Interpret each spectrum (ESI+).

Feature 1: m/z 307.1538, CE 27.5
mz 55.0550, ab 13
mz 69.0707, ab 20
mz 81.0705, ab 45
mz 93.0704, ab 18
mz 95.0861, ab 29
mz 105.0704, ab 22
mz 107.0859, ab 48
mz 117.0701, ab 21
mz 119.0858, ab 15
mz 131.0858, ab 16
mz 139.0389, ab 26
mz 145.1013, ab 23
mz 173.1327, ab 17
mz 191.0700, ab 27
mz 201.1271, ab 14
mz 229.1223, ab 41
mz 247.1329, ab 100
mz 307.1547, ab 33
Tentatively C=C1CCC(OC(C)=O)C2(C)CC3(O)OC(=O)C(C)=C3CC12 or a related isomer (C17H22O5, [M+H]+). Likely class: Prenol lipids. Confidence 0.56.
Chance of each structure for C17H22O5 [M+H]+: C=C1CCC(OC(C)=O)C2(C)CC3(O)OC(=O)C(C)=C3CC12, p=29% | other, p=71%
Annotated peaks: 307.1547: C17H23O5+ precursor | 247.1329: C15H19O3+ | 229.1223: C15H17O2+ | 201.1271: C14H17O+ | 191.0700: C11H11O3+ | 173.1327: C13H17+ | 145.1013: C11H13+ | 139.0389: C7H7O3+ | 131.0858: C10H11+ | 119.0858: C9H11+ | 117.0701: C9H9+ | 107.0859: C8H11+ | 105.0704: C8H9+ | 95.0861: C7H11+ | 93.0704: C7H9+ | 81.0705: C6H9+ | 69.0707: C5H9+ | 55.0550: C4H7+

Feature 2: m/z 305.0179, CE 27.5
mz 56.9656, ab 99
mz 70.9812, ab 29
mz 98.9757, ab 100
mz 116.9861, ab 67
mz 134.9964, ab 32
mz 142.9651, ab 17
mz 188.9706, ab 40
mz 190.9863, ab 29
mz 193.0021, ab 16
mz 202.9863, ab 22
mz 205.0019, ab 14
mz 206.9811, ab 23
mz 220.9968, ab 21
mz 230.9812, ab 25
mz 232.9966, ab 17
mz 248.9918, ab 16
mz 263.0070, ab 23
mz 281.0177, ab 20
Reads as calcium adduct ion (CaC9H13O9+). Confidence 0.79.

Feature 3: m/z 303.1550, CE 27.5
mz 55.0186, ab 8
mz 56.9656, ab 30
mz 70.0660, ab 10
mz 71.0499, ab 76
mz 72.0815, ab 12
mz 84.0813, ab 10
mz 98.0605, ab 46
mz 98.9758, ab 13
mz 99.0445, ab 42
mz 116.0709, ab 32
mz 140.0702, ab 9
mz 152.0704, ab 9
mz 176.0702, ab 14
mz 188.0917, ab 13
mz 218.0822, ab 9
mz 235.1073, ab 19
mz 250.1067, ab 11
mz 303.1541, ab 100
[M+H]+ of C13H22N2O6; probably Mycosporine glutaminol, COC1=C(NC(CO)CCC(N)=O)CC(O)(CO)CC1=O or a near isomer. Confidence 0.71.
Chance of each structure for C13H22N2O6 [M+H]+: Mycosporine glutaminol, COC1=C(NC(CO)CCC(N)=O)CC(O)(CO)CC1=O, p=27% | other, p=73%
Annotated peaks: 303.1541: C13H23N2O6+ precursor | 250.1067: C13H16NO4+ | 235.1073: C12H15N2O3+ | 218.0822: C12H12NO3+ | 188.0917: C8H14NO4+ | 176.0702: C10H10NO2+ | 152.0704: C8H10NO2+ | 140.0702: C7H10NO2+ | 116.0709: C5H10NO2+ | 99.0445: C5H7O2+ | 98.0605: C5H8NO+ | 84.0813: C5H10N+ | 72.0815: C4H10N+ | 71.0499: C4H7O+ | 70.0660: C4H8N+ | 55.0186: C3H3O+

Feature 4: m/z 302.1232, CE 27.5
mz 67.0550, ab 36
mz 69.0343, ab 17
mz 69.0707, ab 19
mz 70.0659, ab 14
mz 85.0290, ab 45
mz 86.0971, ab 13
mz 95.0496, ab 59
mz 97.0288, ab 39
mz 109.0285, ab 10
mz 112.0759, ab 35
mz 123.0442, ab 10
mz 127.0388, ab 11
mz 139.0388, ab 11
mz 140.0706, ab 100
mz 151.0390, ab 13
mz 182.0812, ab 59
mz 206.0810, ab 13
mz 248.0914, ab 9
Ion C13H20NO7+, likely [M+H]+ of C13H19NO7; structure open. Confidence 0.84.
Chance of each structure for C13H19NO7 [M+H]+: CCC1=C(C)C(=O)N(C2OC(CO)C(O)C(O)C2O)C1=O, p=39% | other, p=61%
Annotated peaks: 248.0914: C13H14NO4+ | 206.0810: C11H12NO3+ | 182.0812: C9H12NO3+ | 151.0390: C8H7O3+ | 140.0706: C7H10NO2+ | 139.0388: C7H7O3+ | 127.0388: C6H7O3+ | 123.0442: C7H7O2+ | 112.0759: C6H10NO+ | 109.0285: C6H5O2+ | 97.0288: C5H5O2+ | 95.0496: C6H7O+ | 86.0971: C5H12N+ | 85.0290: C4H5O2+ | 70.0659: C4H8N+ | 69.0707: C5H9+ | 69.0343: C4H5O+ | 67.0550: C5H7+

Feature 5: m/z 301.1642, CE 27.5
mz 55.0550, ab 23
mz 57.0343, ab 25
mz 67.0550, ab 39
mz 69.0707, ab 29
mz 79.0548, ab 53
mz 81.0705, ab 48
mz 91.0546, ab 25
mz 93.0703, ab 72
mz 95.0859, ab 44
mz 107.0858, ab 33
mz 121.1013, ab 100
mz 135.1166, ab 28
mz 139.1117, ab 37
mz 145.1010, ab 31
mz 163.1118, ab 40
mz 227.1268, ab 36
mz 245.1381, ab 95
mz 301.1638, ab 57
Best ion formula, uncertain: C15H25O6+. Confidence 0.70.
Annotated peaks: 301.1638: C15H25O6+ precursor | 245.1381: C12H21O5+ | 163.1118: C11H15O+ | 145.1010: C11H13+ | 139.1117: C9H15O+ | 135.1166: C10H15+ | 121.1013: C9H13+ | 107.0858: C8H11+ | 95.0859: C7H11+ | 93.0703: C7H9+ | 91.0546: C7H7+ | 81.0705: C6H9+ | 79.0548: C6H7+ | 69.0707: C5H9+ | 67.0550: C5H7+ | 57.0343: C3H5O+ | 55.0550: C4H7+

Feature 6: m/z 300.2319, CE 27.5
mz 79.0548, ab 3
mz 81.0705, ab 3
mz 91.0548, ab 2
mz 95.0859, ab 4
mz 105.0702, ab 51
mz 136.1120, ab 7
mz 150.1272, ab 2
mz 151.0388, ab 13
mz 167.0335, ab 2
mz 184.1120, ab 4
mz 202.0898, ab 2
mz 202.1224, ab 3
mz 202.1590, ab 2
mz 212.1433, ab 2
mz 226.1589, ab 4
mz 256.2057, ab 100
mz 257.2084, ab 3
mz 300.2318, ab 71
Best ion formula, uncertain: C20H30NO+. Confidence 0.73.
Annotated peaks: 300.2318: C20H30NO+ precursor | 256.2057: C18H26N+ | 226.1589: C16H20N+ | 136.1120: C9H14N+ | 105.0702: C8H9+ | 95.0859: C7H11+

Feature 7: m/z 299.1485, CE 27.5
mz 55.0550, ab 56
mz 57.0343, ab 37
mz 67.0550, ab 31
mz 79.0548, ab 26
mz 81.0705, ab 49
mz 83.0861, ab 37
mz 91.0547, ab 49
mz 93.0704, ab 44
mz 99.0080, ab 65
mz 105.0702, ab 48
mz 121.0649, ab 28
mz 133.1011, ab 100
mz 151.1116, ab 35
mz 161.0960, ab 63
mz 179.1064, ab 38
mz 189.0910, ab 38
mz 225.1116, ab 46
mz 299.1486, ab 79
Ion C15H23O6+, likely [M+H]+ of C15H22O6; structure open. Confidence 0.80.
Annotated peaks: 299.1486: C15H23O6+ precursor | 225.1116: C12H17O4+ | 189.0910: C12H13O2+ | 179.1064: C11H15O2+ | 161.0960: C11H13O+ | 151.1116: C10H15O+ | 133.1011: C10H13+ | 121.0649: C8H9O+ | 105.0702: C8H9+ | 99.0080: C4H3O3+ | 93.0704: C7H9+ | 91.0547: C7H7+ | 83.0861: C6H11+ | 81.0705: C6H9+ | 79.0548: C6H7+ | 67.0550: C5H7+ | 57.0343: C3H5O+ | 55.0550: C4H7+

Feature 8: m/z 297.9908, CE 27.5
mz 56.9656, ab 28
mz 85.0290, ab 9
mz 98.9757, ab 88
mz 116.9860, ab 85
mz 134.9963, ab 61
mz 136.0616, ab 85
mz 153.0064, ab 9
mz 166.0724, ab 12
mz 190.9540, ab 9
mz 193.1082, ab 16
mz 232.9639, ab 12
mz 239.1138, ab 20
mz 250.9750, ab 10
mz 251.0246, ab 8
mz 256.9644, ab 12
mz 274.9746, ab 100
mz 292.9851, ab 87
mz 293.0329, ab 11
Reads as inorganic or metal-containing ion. Confidence 0.80.

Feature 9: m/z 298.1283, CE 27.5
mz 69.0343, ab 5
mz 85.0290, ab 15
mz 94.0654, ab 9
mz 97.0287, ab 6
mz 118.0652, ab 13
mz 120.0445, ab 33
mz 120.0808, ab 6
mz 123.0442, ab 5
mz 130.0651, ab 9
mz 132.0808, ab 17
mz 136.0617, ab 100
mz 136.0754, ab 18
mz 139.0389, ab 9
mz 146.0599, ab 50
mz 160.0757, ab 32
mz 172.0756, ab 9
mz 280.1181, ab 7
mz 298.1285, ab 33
Ion C14H20NO6+, likely [M+H]+ of C14H19NO6; structure open. Confidence 0.82.
Chance of each structure for C14H19NO6 [M+H]+: Nc1ccccc1C(=O)CC1OC(CO)C(O)C(O)C1O (in silico), p=13% | N-(4-acetylphenyl)-beta-d-galactopyranosylamine, CC(=O)c1ccc(NC2OC(CO)C(O)C(O)C2O)cc1, p=4% | other, p=83%
Annotated peaks: 298.1285: C14H20NO6+ precursor | 280.1181: C14H18NO5+ | 172.0756: C11H10NO+ | 160.0757: C10H10NO+ | 146.0599: C9H8NO+ | 139.0389: C7H7O3+ | 136.0754: C8H10NO+ | 132.0808: C9H10N+ | 130.0651: C9H8N+ | 123.0442: C7H7O2+ | 120.0808: C8H10N+ | 120.0445: C7H6NO+ | 118.0652: C8H8N+ | 97.0287: C5H5O2+ | 94.0654: C6H8N+ | 85.0290: C4H5O2+ | 69.0343: C4H5O+

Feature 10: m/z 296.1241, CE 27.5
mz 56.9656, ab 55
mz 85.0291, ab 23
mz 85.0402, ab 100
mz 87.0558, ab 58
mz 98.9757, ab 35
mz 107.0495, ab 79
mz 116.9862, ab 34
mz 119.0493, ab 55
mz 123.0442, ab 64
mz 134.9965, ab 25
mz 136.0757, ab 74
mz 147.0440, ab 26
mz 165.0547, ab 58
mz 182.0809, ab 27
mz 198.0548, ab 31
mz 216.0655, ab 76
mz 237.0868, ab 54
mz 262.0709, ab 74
Tentatively Asparaginyl-Tyrosine, NC(=O)CC(N)C(=O)NC(Cc1ccc(O)cc1)C(=O)O or a related isomer (C13H17N3O5, [M+H]+). Likely class: Carboxylic acids and derivatives. Confidence 0.59.
Chance of each structure for C13H17N3O5 [M+H]+: Asparaginyl-Tyrosine, NC(=O)CC(N)C(=O)NC(Cc1ccc(O)cc1)C(=O)O, p=59% | other, p=41%
Annotated peaks: 237.0868: C11H13N2O4+ | 216.0655: C12H10NO3+ | 198.0548: C12H8NO2+ | 182.0809: C9H12NO3+ | 165.0547: C9H9O3+ | 147.0440: C9H7O2+ | 136.0757: C8H10NO+ | 123.0442: C7H7O2+ | 119.0493: C8H7O+ | 107.0495: C7H7O+ | 87.0558: C3H7N2O+ | 85.0402: C3H5N2O+ | 85.0291: C4H5O2+

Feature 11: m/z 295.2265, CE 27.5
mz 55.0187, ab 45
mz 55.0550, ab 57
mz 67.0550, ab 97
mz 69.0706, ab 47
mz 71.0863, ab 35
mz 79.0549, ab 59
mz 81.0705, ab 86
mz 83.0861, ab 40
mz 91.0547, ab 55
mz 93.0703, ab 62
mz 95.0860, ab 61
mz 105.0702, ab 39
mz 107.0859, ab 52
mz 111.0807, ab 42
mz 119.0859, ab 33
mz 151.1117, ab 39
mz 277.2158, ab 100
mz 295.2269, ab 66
A weak lead: FA 18:3;O, C18H30O3, [M+H]+. Confidence 0.54.
Annotated peaks: 295.2269: C18H31O3+ precursor | 277.2158: C18H29O2+ | 151.1117: C10H15O+ | 119.0859: C9H11+ | 111.0807: C7H11O+ | 107.0859: C8H11+ | 105.0702: C8H9+ | 95.0860: C7H11+ | 93.0703: C7H9+ | 91.0547: C7H7+ | 83.0861: C6H11+ | 81.0705: C6H9+ | 79.0549: C6H7+ | 71.0863: C5H11+ | 69.0706: C5H9+ | 67.0550: C5H7+ | 55.0550: C4H7+ | 55.0187: C3H3O+

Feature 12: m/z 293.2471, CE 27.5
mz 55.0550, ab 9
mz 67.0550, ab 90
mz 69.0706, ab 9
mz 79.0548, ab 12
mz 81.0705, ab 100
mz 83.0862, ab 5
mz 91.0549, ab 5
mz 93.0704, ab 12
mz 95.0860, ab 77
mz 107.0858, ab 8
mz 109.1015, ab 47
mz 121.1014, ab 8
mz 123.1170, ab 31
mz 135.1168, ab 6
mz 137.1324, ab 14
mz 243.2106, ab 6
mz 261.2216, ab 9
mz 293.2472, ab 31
A weak lead: FA 18:3 methyl ester, C19H32O2, [M+H]+. Confidence 0.59.
Annotated peaks: 293.2472: C19H33O2+ precursor | 261.2216: C18H29O+ | 243.2106: C18H27+ | 137.1324: C10H17+ | 135.1168: C10H15+ | 123.1170: C9H15+ | 121.1014: C9H13+ | 109.1015: C8H13+ | 107.0858: C8H11+ | 95.0860: C7H11+ | 93.0704: C7H9+ | 91.0549: C7H7+ | 83.0862: C6H11+ | 81.0705: C6H9+ | 79.0548: C6H7+ | 69.0706: C5H9+ | 67.0550: C5H7+ | 55.0550: C4H7+

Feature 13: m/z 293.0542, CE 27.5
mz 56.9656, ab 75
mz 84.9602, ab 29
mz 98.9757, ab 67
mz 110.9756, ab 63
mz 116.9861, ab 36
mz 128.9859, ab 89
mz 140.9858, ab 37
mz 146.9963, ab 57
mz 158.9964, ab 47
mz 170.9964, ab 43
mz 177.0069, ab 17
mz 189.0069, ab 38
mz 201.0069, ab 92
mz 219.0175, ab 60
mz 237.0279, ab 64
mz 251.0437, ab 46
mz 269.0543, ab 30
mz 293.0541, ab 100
Reads as calcium adduct ion (CaC9H17O8+). Confidence 0.69.

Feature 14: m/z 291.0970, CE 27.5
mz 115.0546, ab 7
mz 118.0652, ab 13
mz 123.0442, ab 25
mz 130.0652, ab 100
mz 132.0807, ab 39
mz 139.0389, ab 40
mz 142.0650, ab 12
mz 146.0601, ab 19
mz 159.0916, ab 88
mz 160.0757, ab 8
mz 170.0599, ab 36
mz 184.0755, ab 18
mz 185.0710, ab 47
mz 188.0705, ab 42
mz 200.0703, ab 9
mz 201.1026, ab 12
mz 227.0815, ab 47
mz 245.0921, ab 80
Tentatively Malonyltryptophan, O=C(O)CC(=O)NC(Cc1c[nH]c2ccccc12)C(=O)O (C14H14N2O5, [M+H]+). Likely class: Carboxylic acids and derivatives. Confidence 0.67.
Chance of each structure for C14H14N2O5 [M+H]+: Malonyltryptophan, O=C(O)CC(=O)NC(Cc1c[nH]c2ccccc12)C(=O)O, p=67% | other, p=33%
Annotated peaks: 245.0921: C13H13N2O3+ | 227.0815: C13H11N2O2+ | 201.1026: C12H13N2O+ | 200.0703: C12H10NO2+ | 188.0705: C11H10NO2+ | 185.0710: C11H9N2O+ | 184.0755: C12H10NO+ | 170.0599: C11H8NO+ | 160.0757: C10H10NO+ | 159.0916: C10H11N2+ | 146.0601: C9H8NO+ | 142.0650: C10H8N+ | 139.0389: C7H7O3+ | 132.0807: C9H10N+ | 130.0652: C9H8N+ | 123.0442: C7H7O2+ | 118.0652: C8H8N+ | 115.0546: C9H7+

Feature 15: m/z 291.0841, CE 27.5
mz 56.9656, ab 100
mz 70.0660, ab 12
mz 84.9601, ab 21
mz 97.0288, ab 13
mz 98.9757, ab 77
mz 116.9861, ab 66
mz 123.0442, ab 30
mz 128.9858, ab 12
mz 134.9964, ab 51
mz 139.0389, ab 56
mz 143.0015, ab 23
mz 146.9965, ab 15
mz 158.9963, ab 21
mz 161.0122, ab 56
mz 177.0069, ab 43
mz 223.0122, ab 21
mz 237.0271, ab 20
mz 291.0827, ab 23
Reads as calcium adduct ion (CaC7H20N2O6Na+). Confidence 0.53.

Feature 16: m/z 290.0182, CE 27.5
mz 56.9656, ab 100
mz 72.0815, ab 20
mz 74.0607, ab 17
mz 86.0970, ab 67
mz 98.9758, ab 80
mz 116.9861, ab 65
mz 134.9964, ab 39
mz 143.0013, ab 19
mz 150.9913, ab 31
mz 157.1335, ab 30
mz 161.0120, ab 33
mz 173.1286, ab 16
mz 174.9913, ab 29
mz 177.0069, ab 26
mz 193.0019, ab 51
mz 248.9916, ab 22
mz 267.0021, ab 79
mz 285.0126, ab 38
Reads as calcium adduct ion (CaC8H12NO8+). Confidence 0.54.

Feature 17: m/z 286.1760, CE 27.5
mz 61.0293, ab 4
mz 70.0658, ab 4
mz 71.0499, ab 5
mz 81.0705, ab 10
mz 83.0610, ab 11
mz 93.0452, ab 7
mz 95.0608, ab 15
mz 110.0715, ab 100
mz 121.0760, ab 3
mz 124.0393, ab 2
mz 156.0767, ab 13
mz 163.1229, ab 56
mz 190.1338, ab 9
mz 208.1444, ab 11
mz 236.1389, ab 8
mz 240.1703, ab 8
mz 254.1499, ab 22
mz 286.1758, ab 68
Ion C13H24N3O4+, likely [M+H]+ of C13H23N3O4; structure open. Likely class: Carboxylic acids and derivatives. Confidence 0.80.
Annotated peaks: 286.1758: C13H24N3O4+ precursor | 254.1499: C12H20N3O3+ | 240.1703: C12H22N3O2+ | 236.1389: C12H18N3O2+ | 208.1444: C11H18N3O+ | 190.1338: C11H16N3+ | 163.1229: C10H15N2+ | 156.0767: C6H10N3O2+ | 110.0715: C5H8N3+ | 95.0608: C5H7N2+ | 93.0452: C5H5N2+ | 83.0610: C4H7N2+ | 81.0705: C6H9+ | 71.0499: C4H7O+ | 70.0658: C4H8N+ | 61.0293: C2H5O2+

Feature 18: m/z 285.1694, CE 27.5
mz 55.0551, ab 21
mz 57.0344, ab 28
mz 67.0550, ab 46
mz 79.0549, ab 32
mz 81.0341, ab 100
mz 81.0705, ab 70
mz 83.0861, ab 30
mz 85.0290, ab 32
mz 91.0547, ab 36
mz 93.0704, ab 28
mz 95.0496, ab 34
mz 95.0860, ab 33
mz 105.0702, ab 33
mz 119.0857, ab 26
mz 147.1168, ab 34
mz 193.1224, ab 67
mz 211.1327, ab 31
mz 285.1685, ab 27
Ion C15H25O5+, likely [M+H]+ of C15H24O5; structure open. Likely class: Fatty Acyls. Confidence 0.72.
Chance of each structure for C15H24O5 [M+H]+: O=C(CCCCCCCc1ccco1)OCC(O)CO (in silico), p=11% | CCC=CCC1C(=O)CCC1CC(=O)OCC(O)CO, p=10% | other, p=79%
Annotated peaks: 285.1685: C15H25O5+ precursor | 211.1327: C12H19O3+ | 193.1224: C12H17O2+ | 147.1168: C11H15+ | 119.0857: C9H11+ | 105.0702: C8H9+ | 95.0860: C7H11+ | 95.0496: C6H7O+ | 93.0704: C7H9+ | 91.0547: C7H7+ | 85.0290: C4H5O2+ | 83.0861: C6H11+ | 81.0705: C6H9+ | 81.0341: C5H5O+ | 79.0549: C6H7+ | 67.0550: C5H7+ | 57.0344: C3H5O+ | 55.0551: C4H7+

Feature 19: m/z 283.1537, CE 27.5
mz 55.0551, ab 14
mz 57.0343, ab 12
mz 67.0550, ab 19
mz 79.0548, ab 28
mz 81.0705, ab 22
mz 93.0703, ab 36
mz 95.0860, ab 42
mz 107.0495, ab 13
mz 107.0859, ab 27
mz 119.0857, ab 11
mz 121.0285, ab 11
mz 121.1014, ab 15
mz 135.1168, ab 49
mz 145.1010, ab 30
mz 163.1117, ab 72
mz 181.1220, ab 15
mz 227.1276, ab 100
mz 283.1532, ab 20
Ion C15H23O5+, likely [M+H]+ of C15H22O5; structure open. Confidence 0.81.
Annotated peaks: 283.1532: C15H23O5+ precursor | 227.1276: C12H19O4+ | 181.1220: C11H17O2+ | 163.1117: C11H15O+ | 145.1010: C11H13+ | 135.1168: C10H15+ | 121.1014: C9H13+ | 121.0285: C7H5O2+ | 119.0857: C9H11+ | 107.0859: C8H11+ | 107.0495: C7H7O+ | 95.0860: C7H11+ | 93.0703: C7H9+ | 81.0705: C6H9+ | 79.0548: C6H7+ | 67.0550: C5H7+ | 57.0343: C3H5O+ | 55.0551: C4H7+

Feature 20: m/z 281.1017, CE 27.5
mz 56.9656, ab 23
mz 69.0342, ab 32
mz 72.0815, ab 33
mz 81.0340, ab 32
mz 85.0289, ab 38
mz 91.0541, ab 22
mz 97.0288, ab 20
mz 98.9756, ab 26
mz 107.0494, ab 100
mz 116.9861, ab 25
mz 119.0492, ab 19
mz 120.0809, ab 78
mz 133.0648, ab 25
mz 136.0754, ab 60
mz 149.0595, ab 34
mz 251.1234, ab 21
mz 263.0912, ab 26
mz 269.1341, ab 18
Neutral losses: H2O to 263.0912, C5H8O4 to 149.0595, C6H10O5 to 119.0492. Low-mass fragments fit 136.0754 C8H10NO+, 120.0809 C8H10N+, 107.0494 C7H7O+, 97.0288 C5H5O2+, 91.0541 C7H7+, 85.0289 C4H5O2+, 81.0340 C5H5O+. Commonly read as 136.0754 (tyrosine immonium), 120.0809 (phenylalanine immonium), 91.0541 (benzyl or tropylium), though other structures fit. Formula: undetermined. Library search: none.

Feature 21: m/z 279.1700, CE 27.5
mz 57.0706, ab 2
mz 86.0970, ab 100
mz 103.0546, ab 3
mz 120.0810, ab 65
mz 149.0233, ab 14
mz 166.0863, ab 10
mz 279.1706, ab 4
Tentatively H-Leu-Phe-OH, CC(C)CC(N)C(=O)NC(Cc1ccccc1)C(=O)O or a related isomer (C15H22N2O3, [M+H]+). Likely class: Carboxylic acids and derivatives. Confidence 0.53.
Chance of each structure for C15H22N2O3 [M+H]+: H-Leu-Phe-OH, CC(C)CC(N)C(=O)NC(Cc1ccccc1)C(=O)O, p=53% | H-Ile-Phe, CCC(C)C(N)C(=O)NC(Cc1ccccc1)C(=O)O, p=6% | other, p=41%
Annotated peaks: 279.1706: C15H23N2O3+ precursor | 166.0863: C9H12NO2+ | 149.0233: C8H5O3+ | 120.0810: C8H10N+ | 86.0970: C5H12N+

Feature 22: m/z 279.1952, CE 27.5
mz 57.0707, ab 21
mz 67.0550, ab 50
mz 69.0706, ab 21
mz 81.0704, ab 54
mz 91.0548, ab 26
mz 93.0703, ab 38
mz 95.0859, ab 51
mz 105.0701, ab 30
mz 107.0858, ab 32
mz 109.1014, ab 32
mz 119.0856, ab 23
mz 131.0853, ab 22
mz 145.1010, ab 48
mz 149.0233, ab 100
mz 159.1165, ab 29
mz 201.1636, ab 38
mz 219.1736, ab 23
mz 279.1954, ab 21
The ion is C17H27O3+. Confidence 1.00.
Annotated peaks: 279.1954: C17H27O3+ precursor | 219.1736: C15H23O+ | 201.1636: C15H21+ | 159.1165: C12H15+ | 145.1010: C11H13+ | 131.0853: C10H11+ | 119.0856: C9H11+ | 109.1014: C8H13+ | 107.0858: C8H11+ | 105.0701: C8H9+ | 95.0859: C7H11+ | 93.0703: C7H9+ | 91.0548: C7H7+ | 81.0704: C6H9+ | 69.0706: C5H9+ | 67.0550: C5H7+ | 57.0707: C4H9+

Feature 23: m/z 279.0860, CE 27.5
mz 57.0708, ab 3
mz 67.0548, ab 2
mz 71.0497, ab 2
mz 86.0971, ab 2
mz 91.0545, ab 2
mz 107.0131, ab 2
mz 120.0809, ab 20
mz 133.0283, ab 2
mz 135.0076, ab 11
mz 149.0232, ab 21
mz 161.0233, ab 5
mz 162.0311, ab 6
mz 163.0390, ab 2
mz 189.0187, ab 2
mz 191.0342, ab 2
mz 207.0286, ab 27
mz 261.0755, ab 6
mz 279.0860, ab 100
Neutral losses: H2O to 261.0755. Low-mass fragments fit 120.0809 C8H10N+, 91.0545 C7H7+, 71.0497 C4H7O+. Commonly read as 120.0809 (phenylalanine immonium), though other structures fit. Formula: undetermined. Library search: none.

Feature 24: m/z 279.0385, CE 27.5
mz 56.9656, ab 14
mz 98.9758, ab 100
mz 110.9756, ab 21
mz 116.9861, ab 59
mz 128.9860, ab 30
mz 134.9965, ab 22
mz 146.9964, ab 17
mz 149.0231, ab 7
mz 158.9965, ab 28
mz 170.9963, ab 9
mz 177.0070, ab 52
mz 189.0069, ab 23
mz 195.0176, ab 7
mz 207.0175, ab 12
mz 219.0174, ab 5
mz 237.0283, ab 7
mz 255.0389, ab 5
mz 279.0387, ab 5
Reads as calcium adduct ion (CaC8H15O8+). Confidence 0.93.

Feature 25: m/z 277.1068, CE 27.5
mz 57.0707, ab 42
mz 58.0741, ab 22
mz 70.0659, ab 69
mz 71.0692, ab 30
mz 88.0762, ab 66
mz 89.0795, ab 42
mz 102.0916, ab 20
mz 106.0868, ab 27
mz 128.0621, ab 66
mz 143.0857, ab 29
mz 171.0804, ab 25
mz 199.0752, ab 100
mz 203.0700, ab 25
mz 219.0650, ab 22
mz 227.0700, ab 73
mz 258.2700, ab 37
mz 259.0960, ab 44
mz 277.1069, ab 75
Neutral losses: H2O to 259.0960. Low-mass fragments fit 143.0857 C11H11+, 106.0868 C4H12NO2+, 102.0916 C5H12NO+, 88.0762 C4H10NO+. Formula: undetermined. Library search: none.

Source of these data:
Organism listed for the study: Cyperus rotundus
Mass spectrometer: Q Exactive
Project: Reference metabolome of Cyperus rotundus, several tissues, redundant spectra removed
